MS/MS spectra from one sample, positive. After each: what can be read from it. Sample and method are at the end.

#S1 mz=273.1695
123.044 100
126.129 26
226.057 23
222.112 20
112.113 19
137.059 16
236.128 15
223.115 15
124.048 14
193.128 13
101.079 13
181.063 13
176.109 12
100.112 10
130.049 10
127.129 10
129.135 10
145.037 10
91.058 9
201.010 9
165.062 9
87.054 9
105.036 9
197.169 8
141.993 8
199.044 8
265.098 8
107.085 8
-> Ion formula probably C14H25O5+. The call may need more than this one scan. Some main peaks are unassigned, so the spectrum may be mixed. Elutes at 245 s.

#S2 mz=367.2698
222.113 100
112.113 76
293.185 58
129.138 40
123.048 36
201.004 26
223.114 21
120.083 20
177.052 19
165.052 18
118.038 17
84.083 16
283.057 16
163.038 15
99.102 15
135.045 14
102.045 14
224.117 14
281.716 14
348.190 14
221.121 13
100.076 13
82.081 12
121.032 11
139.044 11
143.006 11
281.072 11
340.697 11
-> C19H35N4O3+; most likely C19H34N4O3 as [M+H]+. No structure assigned. Elutes at 247 s.

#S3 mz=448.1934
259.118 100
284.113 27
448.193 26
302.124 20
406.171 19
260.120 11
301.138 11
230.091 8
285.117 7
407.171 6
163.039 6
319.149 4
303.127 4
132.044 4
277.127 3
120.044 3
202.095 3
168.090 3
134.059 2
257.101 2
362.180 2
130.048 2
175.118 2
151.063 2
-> Tentatively NC1=NC2NCC(CNc3ccc(C(=O)NC(CCC(=O)O)C(=O)O)cc3)NC2C(=O)N1 (C19H25N7O6, [M+H]+). Estimated probability 0.58. Elutes at 248 s.
Structure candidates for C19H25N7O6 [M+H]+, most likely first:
0.58 NC1=NC2NCC(CNc3ccc(C(=O)NC(CCC(=O)O)C(=O)O)cc3)NC2C(=O)N1
0.42 something else

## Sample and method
Species: Solanum tuberosum
Acquired on: maXis Impact
This injection: material: potato tuber; strain: Mountain Rose; flesh color: Red; treatment: raw (unprocessed); method: C18 reversed-phase, positive polarity, maXis Impact
Title: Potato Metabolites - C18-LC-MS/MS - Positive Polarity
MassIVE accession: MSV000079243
